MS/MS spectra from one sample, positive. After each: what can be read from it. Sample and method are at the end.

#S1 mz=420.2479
(108.0806, 10%) = C7H10N+,
(128.0701, 7%) = C6H10NO2+,
(136.0747, 6%) = C8H10NO+,
(146.0950, 5%) = C10H12N+,
(150.0894, 7%),
(166.0844, 6%),
(168.1012, 21%) = C9H14NO2+,
(174.1274, 57%) = C12H16N+,
(175.1300, 10%),
(180.1005, 12%),
(206.1140, 10%),
(216.1366, 16%) = C14H18NO+,
(229.1542, 9%) = C11H21N2O3+,
(230.1611, 5%),
(233.1664, 5%),
(234.1483, 100%) = C14H20NO2+,
(235.1499, 28%),
(251.1735, 13%) = C14H23N2O2+,
(286.1782, 5%) = C18H24NO2+,
(293.1845, 7%) = C16H25N2O3+,
(295.1654, 28%),
(359.2316, 15%) = C21H31N2O3+
Annotation: Ion formula probably C22H34N3O5+. Estimated probability 0.76. Elutes at 297 s.

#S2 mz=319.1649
(106.0623, 28%),
(132.0790, 24%),
(134.0579, 24%),
(136.0758, 21%) = C8H10NO+,
(138.0905, 34%) = C8H12NO+,
(145.1006, 19%) = C11H13+,
(148.0754, 100%) = C9H10NO+,
(150.0890, 16%),
(164.0711, 32%),
(166.0546, 19%),
(166.0855, 82%) = C9H12NO2+,
(167.0877, 30%),
(190.0862, 30%) = C11H12NO2+,
(194.0800, 65%) = C10H12NO3+,
(195.0850, 17%),
(196.0972, 18%),
(216.1016, 54%) = C13H14NO2+,
(229.1358, 19%),
(230.1167, 29%) = C14H16NO2+,
(258.1115, 87%) = C15H16NO3+,
(285.1213, 17%) = C16H17N2O3+,
(304.1119, 18%)
Annotation: Likely formula C17H22N2O4 ([M+H]+, ion C17H23N2O4+). This scan alone may not settle the call. Estimated probability 0.72. Elutes at 289 s.
Ranked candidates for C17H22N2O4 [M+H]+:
0.11 CCc1c(Cc2[nH]c(C(=O)O)c(C)c2CC)[nH]c(C(=O)O)c1C
0.89 other

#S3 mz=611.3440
(120.0811, 6%) = C8H10N+,
(142.0838, 4%),
(166.0853, 8%) = C9H12NO2+,
(180.1019, 16%),
(246.1127, 4%),
(303.1703, 5%) = C17H23N2O3+,
(327.1666, 5%),
(343.1639, 22%) = C19H23N2O4+,
(344.1710, 26%) = C19H24N2O4+•,
(345.1803, 87%) = C19H25N2O4+,
(346.1827, 19%),
(347.1799, 4%) = C15H27N2O7+,
(466.2306, 7%) = C26H32N3O5+,
(468.2451, 4%),
(470.2649, 76%),
(471.2675, 21%),
(484.2418, 6%) = C26H34N3O6+,
(486.2589, 67%) = C26H36N3O6+,
(487.2617, 26%),
(591.3171, 5%),
(609.3293, 7%),
(611.3433, 100%) = C33H47N4O7+ (precursor)
Annotation: Ion formula probably C33H47N4O7+. Estimated probability 0.64. Elutes at 289 s.

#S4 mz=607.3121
(124.0743, 15%),
(126.0906, 12%) = C7H12NO+,
(134.0966, 13%) = C9H12N+,
(166.0831, 10%),
(168.1006, 14%) = C9H14NO2+,
(180.1014, 100%),
(181.1061, 23%),
(255.1119, 12%) = C15H15N2O2+,
(257.1658, 13%),
(299.1361, 17%) = C14H21NO6+•,
(301.1544, 11%) = C17H21N2O3+,
(303.1697, 67%) = C17H23N2O3+,
(304.1763, 18%) = C17H24N2O3+•,
(315.0937, 11%),
(315.1367, 27%) = C22H19O2+,
(315.1764, 11%),
(345.1805, 17%) = C19H25N2O4+,
(472.2991, 13%),
(486.2734, 10%) = C30H36N3O3+,
(589.3163, 11%),
(595.3394, 11%),
(607.3151, 11%) = C33H43N4O7+ (precursor)
Annotation: Likely formula C33H42N4O7 ([M+H]+, ion C33H43N4O7+). Likely class: Tetrapyrroles and derivatives. This scan alone may not settle the call. Estimated probability 0.79. Elutes at 330 s.

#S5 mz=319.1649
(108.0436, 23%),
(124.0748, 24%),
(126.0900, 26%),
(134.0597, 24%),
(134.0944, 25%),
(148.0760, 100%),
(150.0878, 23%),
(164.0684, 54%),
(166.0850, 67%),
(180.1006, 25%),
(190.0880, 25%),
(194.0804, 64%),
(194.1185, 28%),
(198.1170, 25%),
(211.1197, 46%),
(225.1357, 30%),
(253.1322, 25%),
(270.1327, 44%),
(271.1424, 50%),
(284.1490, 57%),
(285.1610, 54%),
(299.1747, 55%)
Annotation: Ion formula probably C17H23N2O4+. This scan alone may not settle the call. Elutes at 297 s.

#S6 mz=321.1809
(108.0806, 93%) = C7H10N+,
(109.0820, 7%),
(120.0806, 4%) = C8H10N+,
(126.0906, 27%) = C7H12NO+,
(134.0965, 6%) = C9H12N+,
(136.0752, 79%) = C8H10NO+,
(137.0789, 14%),
(150.0907, 100%) = C9H12NO+,
(151.0945, 14%),
(168.1011, 84%) = C9H14NO2+,
(169.1049, 10%),
(178.0852, 36%) = C10H12NO2+,
(179.0864, 9%),
(194.0795, 4%) = C10H12NO3+,
(196.0966, 29%) = C10H14NO3+,
(197.0976, 4%),
(211.1237, 4%),
(233.1636, 9%) = C14H21N2O+,
(261.1594, 5%) = C15H21N2O2+,
(275.1749, 12%) = C16H23N2O2+,
(285.1601, 5%),
(303.1693, 5%) = C17H23N2O3+
Annotation: Likely formula C17H24N2O4 ([M+H]+, ion C17H25N2O4+). Estimated probability 0.89. Elutes at 302 s.

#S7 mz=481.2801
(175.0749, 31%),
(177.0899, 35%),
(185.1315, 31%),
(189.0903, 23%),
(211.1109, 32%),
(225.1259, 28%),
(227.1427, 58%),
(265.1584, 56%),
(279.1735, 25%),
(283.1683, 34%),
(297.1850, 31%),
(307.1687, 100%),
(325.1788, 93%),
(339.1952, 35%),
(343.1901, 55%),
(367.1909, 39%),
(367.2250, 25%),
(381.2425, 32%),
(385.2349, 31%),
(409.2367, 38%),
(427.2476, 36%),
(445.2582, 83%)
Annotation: Neutral losses: 2 H2O to 445.2582, 3 H2O to 427.2476. No confident formula. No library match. Elutes at 315 s.

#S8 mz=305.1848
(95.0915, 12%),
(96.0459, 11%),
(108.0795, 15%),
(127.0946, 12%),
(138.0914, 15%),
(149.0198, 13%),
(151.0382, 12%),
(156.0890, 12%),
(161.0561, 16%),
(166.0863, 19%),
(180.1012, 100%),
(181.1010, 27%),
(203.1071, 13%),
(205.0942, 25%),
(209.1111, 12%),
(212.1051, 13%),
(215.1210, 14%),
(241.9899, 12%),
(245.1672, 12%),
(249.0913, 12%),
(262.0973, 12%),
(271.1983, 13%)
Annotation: Ion formula probably C17H25N2O3+. Elutes at 305 s.

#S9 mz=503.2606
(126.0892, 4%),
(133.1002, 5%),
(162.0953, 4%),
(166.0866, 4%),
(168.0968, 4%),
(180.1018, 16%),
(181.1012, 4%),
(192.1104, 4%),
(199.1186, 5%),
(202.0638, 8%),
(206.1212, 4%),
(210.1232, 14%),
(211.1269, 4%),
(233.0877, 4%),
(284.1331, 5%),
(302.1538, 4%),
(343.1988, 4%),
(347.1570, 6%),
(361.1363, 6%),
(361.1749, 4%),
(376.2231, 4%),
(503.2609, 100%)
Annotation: Ion formula probably C26H40NaO8+. Another ion of the same compound would help confirm this. Elutes at 318 s.

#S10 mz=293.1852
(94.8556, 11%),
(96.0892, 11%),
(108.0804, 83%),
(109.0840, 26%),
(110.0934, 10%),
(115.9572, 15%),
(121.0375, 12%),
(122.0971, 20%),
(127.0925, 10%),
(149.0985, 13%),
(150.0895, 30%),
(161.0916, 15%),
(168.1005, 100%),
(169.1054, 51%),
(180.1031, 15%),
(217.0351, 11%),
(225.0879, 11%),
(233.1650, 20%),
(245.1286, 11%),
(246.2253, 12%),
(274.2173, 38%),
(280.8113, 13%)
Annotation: Likely formula C16H24N2O3 ([M+H]+, ion C16H25N2O3+). Elutes at 329 s.

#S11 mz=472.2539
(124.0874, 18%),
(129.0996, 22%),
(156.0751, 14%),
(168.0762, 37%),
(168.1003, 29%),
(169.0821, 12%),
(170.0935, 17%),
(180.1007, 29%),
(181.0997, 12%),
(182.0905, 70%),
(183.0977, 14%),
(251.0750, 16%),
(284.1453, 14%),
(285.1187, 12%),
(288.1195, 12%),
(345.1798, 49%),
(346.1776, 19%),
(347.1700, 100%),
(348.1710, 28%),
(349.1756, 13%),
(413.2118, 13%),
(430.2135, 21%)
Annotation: Low-mass fragments fit 168.0762 C7H10N3O2+. No confident formula. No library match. Elutes at 287 s.

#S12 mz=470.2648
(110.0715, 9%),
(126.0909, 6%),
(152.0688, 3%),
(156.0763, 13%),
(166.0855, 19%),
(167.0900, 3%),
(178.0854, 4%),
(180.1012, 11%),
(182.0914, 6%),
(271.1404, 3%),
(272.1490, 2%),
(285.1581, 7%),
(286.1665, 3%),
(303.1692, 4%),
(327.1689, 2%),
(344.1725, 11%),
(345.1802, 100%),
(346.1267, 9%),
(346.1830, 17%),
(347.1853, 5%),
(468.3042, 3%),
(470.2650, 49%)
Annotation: Low-mass fragments fit 156.0763 C6H10N3O2+, 126.0909 C7H12NO+. No confident formula. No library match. Elutes at 302 s.

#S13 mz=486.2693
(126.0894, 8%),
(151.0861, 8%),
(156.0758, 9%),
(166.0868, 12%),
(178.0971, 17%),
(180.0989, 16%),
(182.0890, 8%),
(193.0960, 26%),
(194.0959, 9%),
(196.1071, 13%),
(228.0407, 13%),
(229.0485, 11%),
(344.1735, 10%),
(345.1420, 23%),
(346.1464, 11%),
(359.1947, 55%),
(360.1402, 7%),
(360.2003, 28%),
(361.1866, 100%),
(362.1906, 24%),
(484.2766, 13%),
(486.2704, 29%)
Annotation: Low-mass fragments fit 156.0758 C6H10N3O2+, 151.0861 C8H11N2O+. No confident formula. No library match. Elutes at 301 s.

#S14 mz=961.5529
(315.2321, 40%),
(327.1948, 16%) = C21H27O3+,
(345.2057, 13%) = C21H29O4+,
(357.2424, 19%),
(367.2264, 13%) = C24H31O3+,
(369.2064, 32%),
(375.2527, 71%) = C23H35O4+,
(376.2551, 17%),
(385.2371, 21%) = C24H33O4+,
(387.2168, 41%),
(403.2474, 19%) = C24H35O5+,
(405.2274, 19%),
(409.2361, 16%) = C26H33O4+,
(411.2531, 40%),
(427.2476, 28%) = C26H35O5+,
(429.2626, 37%) = C26H37O5+,
(445.2579, 71%) = C26H37O6+,
(446.2617, 16%),
(447.2728, 24%) = C26H39O6+,
(463.2682, 20%) = C26H39O7+,
(481.2801, 100%),
(482.2826, 21%)
Annotation: Ion formula probably C52H81O16+. Estimated probability 0.56. Elutes at 321 s.

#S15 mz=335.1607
(122.0959, 6%) = C8H12N+,
(128.0630, 6%),
(189.1004, 5%),
(198.0903, 8%) = C13H12NO+,
(200.0950, 9%),
(209.1273, 5%) = C11H17N2O2+,
(210.1125, 10%) = C11H16NO3+,
(212.0186, 5%),
(212.1064, 17%) = C14H14NO+,
(214.1203, 14%),
(215.0818, 9%),
(228.0874, 9%),
(229.1322, 34%) = C14H17N2O+,
(230.1321, 9%),
(242.1038, 10%) = C14H14N2O2+•,
(243.1116, 40%) = C14H15N2O2+,
(244.1142, 6%),
(257.1264, 100%),
(258.1284, 15%),
(285.1228, 81%) = C16H17N2O3+,
(286.1266, 18%),
(303.1324, 18%) = C16H19N2O4+
Annotation: Likely formula C17H22N2O5 ([M+H]+, ion C17H23N2O5+). Estimated probability 0.92. Elutes at 295 s.

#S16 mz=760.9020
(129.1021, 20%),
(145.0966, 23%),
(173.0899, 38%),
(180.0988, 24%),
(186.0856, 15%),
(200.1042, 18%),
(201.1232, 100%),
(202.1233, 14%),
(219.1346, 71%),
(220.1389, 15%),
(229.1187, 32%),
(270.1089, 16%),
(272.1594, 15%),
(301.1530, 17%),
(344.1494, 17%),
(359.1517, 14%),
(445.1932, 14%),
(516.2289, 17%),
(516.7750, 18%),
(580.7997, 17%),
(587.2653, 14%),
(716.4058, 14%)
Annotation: Low-mass fragments fit 145.0966 C6H13N2O2+, 129.1021 C6H13N2O+. No confident formula. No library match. Elutes at 286 s.

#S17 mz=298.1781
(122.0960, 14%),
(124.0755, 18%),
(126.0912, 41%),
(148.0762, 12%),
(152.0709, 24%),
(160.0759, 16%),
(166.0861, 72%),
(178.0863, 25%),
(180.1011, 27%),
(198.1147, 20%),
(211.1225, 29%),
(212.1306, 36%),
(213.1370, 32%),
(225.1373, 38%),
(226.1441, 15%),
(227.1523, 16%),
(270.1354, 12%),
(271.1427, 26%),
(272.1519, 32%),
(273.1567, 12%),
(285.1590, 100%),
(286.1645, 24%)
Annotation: Low-mass fragments fit 166.0861 C9H12NO2+, 126.0912 C7H12NO+, 124.0755 C7H10NO+, 122.0960 C8H12N+. No confident formula. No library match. Elutes at 324 s.

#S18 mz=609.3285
(136.0755, 7%) = C8H10NO+,
(166.0842, 8%),
(180.1029, 27%),
(181.1052, 9%),
(343.1645, 87%) = C19H23N2O4+,
(344.1708, 93%) = C19H24N2O4+•,
(345.1799, 97%) = C19H25N2O4+,
(345.2294, 8%),
(346.1828, 19%),
(463.1857, 7%) = C26H27N2O6+,
(466.2335, 14%),
(467.2340, 9%),
(468.2456, 10%),
(470.2644, 80%),
(471.2673, 19%),
(485.2514, 11%) = C28H37O7+,
(486.2602, 100%),
(487.2629, 24%),
(565.2979, 12%),
(591.3171, 14%) = C33H43N4O6+,
(592.3215, 8%),
(609.3283, 32%) = C33H45N4O7+ (precursor)
Annotation: Ion formula probably C33H45N4O7+. Estimated probability 0.59. Elutes at 287 s.

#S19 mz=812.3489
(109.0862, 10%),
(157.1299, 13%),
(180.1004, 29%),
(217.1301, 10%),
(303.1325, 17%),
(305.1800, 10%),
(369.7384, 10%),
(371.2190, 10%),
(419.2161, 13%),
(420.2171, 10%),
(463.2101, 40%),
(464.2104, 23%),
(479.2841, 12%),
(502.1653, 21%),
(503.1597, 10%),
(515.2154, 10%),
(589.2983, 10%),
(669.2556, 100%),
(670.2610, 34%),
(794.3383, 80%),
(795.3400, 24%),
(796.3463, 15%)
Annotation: Neutral losses: H2O to 794.3383. No confident formula. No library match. Elutes at 296 s.

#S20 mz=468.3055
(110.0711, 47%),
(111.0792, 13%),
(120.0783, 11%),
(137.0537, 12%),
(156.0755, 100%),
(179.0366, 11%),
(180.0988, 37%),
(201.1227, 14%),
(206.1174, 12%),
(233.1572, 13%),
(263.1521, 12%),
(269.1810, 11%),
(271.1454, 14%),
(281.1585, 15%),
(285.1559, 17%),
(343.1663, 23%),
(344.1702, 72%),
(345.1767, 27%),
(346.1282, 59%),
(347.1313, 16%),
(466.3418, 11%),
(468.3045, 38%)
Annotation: Ion formula probably C24H42N3O6+. Elutes at 298 s.

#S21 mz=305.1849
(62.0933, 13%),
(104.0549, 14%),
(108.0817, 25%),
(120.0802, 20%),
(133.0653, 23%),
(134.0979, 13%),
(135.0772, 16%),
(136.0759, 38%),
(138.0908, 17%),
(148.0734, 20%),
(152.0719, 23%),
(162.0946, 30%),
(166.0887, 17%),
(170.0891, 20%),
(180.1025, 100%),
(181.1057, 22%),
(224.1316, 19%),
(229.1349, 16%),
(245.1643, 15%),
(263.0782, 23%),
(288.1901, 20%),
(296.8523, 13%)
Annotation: Ion formula probably C17H25N2O3+. Elutes at 310 s.

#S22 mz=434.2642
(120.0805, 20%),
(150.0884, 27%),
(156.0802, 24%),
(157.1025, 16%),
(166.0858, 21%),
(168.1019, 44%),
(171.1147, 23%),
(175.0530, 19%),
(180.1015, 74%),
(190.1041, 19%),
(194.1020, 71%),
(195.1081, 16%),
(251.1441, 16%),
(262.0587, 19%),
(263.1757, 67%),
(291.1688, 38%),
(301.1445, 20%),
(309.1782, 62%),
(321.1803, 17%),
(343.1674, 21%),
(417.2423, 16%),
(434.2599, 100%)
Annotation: Low-mass fragments fit 168.1019 C9H14NO2+, 166.0858 C9H12NO2+, 156.0802 C11H10N+, 120.0805 C8H10N+. Often a marker: 120.0805 (phenylalanine immonium); isomers are possible. No confident formula. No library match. Elutes at 308 s.

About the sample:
Organisms in the study include: Homo sapiens, Rattus norvegicus
Instrument: maXis
Preparation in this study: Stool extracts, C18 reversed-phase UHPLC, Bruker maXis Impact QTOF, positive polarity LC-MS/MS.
Method: C18 RP-UHPLC, positive mode, Bruker maXis Impact
Material: stool
Study: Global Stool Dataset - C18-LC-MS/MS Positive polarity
